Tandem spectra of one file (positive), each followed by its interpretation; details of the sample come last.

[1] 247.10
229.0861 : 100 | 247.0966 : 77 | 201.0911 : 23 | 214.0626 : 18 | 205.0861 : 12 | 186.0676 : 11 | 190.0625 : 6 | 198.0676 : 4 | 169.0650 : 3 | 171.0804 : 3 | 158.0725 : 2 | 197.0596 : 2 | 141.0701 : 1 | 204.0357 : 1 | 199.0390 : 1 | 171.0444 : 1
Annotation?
Probably not a sample metabolite as such: calcium adduct ion, CaC13H19O2+. Retention time: 3.1 min.

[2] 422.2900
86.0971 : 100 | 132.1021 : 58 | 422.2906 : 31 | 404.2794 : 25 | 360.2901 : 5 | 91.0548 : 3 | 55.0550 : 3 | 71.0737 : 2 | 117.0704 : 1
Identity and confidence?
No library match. No confident formula. Fragments with one fitting formula: 132.1021 C6H14NO2+. Retention time: 3.3 min.

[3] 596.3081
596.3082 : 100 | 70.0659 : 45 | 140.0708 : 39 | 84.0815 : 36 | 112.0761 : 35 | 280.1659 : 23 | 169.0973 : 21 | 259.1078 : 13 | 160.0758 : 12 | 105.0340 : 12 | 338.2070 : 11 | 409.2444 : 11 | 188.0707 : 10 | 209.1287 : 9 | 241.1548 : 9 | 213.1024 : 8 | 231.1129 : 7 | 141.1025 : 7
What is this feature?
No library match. No confident formula. Fragments with one fitting formula: 169.0973 C8H13N2O2+, 141.1025 C7H13N2O+, 140.0708 C7H10NO2+, 112.0761 C6H10NO+. Retention time: 3.3 min.

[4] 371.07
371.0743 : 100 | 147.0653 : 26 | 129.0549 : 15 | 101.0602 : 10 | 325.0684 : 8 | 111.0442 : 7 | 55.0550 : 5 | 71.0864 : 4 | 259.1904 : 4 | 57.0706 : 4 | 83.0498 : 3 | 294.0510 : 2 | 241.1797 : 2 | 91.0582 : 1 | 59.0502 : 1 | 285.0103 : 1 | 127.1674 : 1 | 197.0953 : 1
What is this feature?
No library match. No confident formula. Fragments with one fitting formula: 147.0653 C6H11O4+, 129.0549 C6H9O3+, 111.0442 C6H7O2+, 101.0602 C5H9O2+. Retention time: 3.4 min.

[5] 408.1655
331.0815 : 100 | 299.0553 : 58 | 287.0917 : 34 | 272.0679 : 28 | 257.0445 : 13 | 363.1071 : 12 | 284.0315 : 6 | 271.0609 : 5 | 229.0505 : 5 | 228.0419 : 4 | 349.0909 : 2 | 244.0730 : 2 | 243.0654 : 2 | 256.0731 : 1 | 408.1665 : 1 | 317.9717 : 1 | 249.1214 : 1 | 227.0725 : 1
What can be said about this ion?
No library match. No confident formula. Retention time: 3.4 min.

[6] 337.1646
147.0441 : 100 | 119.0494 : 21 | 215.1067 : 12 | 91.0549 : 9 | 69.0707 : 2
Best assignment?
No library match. No confident formula. Retention time: 3.5 min.

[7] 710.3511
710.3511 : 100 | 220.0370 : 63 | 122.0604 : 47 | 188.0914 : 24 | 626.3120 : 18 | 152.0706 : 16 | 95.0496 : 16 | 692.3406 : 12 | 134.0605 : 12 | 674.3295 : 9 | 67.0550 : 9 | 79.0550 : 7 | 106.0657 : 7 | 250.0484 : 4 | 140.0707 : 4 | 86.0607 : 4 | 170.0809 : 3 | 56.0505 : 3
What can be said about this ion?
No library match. No confident formula. Fragments with one fitting formula: 152.0706 C8H10NO2+, 140.0707 C7H10NO2+, 122.0604 C7H8NO+, 106.0657 C7H8N+, 95.0496 C6H7O+. Retention time: 3.7 min.

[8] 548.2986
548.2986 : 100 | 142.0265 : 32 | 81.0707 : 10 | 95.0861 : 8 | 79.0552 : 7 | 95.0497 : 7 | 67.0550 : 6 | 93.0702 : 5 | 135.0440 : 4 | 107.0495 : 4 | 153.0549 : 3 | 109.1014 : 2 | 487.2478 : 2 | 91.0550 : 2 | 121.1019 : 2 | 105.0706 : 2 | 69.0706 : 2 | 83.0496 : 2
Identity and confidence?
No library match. No confident formula. Fragments with one fitting formula: 153.0549 C8H9O3+, 109.1014 C8H13+, 107.0495 C7H7O+, 95.0861 C7H11+, 95.0497 C6H7O+, 93.0702 C7H9+, 83.0496 C5H7O+. Retention time: 3.8 min.

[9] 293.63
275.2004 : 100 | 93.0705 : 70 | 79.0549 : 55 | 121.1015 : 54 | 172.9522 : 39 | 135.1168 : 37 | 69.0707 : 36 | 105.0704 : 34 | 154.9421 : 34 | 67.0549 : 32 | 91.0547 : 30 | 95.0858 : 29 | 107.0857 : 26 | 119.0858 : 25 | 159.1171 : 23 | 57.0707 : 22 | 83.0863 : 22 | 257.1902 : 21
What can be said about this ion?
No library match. No confident formula. Fragments with one fitting formula: 91.0547 C7H7+. Retention time: 3.8 min.

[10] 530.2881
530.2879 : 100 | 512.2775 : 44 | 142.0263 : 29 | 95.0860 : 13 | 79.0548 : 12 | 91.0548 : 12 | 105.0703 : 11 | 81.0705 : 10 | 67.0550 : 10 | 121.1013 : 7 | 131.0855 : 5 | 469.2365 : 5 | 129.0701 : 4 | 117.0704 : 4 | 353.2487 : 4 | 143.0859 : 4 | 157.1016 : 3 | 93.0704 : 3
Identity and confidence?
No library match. No confident formula. Fragments with one fitting formula: 157.1016 C12H13+, 143.0859 C11H11+, 131.0855 C10H11+, 129.0701 C10H9+, 121.1013 C9H13+, 117.0704 C9H9+, 105.0703 C8H9+, 95.0860 C7H11+, 93.0704 C7H9+, 91.0548 C7H7+, 79.0548 C6H7+. Retention time: 3.8 min.

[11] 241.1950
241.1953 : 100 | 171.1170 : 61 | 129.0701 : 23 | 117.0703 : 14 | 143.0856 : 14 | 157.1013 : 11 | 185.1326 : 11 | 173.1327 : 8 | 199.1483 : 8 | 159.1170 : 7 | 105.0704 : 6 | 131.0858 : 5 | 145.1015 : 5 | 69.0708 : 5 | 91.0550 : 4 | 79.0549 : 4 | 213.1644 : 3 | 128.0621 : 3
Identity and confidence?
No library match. No confident formula. Fragments with one fitting formula: 173.1327 C13H17+, 171.1170 C13H15+, 159.1170 C12H15+, 157.1013 C12H13+, 145.1015 C11H13+, 143.0856 C11H11+, 131.0858 C10H11+, 129.0701 C10H9+, 117.0703 C9H9+, 105.0704 C8H9+. Retention time: 4.0 min.

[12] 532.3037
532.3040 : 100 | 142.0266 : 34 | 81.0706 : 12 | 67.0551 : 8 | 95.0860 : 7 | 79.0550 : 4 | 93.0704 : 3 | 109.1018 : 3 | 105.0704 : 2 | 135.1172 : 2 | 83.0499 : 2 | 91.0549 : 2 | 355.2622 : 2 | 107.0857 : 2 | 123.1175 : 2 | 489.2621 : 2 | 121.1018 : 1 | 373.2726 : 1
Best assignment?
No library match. No confident formula. Fragments with one fitting formula: 135.1172 C10H15+, 109.1018 C8H13+, 107.0857 C8H11+, 105.0704 C8H9+, 95.0860 C7H11+, 93.0704 C7H9+. Retention time: 4.0 min.

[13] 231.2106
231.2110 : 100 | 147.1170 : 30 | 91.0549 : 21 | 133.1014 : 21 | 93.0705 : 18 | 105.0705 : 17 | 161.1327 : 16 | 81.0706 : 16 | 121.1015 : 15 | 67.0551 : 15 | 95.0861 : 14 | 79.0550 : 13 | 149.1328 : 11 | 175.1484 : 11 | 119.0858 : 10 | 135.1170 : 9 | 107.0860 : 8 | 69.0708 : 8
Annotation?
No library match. No confident formula. Fragments with one fitting formula: 161.1327 C12H17+, 149.1328 C11H17+, 147.1170 C11H15+, 135.1170 C10H15+, 133.1014 C10H13+, 121.1015 C9H13+, 119.0858 C9H11+, 107.0860 C8H11+, 105.0705 C8H9+, 95.0861 C7H11+, 93.0705 C7H9+, 91.0549 C7H7+. Retention time: 4.0 min.

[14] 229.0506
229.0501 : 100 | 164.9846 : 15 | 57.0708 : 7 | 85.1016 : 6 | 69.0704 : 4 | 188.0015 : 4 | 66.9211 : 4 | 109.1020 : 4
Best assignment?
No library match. No confident formula. Retention time: 5.1 min.

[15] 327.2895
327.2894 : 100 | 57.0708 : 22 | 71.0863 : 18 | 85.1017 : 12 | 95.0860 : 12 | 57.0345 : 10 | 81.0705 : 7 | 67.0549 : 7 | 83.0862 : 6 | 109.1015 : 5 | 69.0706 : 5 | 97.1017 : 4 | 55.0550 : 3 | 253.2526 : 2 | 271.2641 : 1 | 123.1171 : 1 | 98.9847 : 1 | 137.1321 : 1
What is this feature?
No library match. No confident formula. Fragments with one fitting formula: 123.1171 C9H15+, 109.1015 C8H13+, 97.1017 C7H13+, 95.0860 C7H11+, 85.1017 C6H13+. Retention time: 5.9 min.

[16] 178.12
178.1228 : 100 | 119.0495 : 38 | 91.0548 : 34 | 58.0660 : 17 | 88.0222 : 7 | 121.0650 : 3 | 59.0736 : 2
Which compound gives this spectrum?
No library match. No confident formula. Retention time: 6.1 min.

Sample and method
Organism: Penicillium glabrum
Instrument: Q Exactive Plus
Study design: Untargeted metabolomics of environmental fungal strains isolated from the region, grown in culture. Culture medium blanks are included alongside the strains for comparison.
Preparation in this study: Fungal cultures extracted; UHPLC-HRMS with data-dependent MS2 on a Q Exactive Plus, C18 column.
Method: UHPLC-HRMS ddMS2 C18 Q Exactive Plus
Title: environmental fungi dataset 01
Keywords: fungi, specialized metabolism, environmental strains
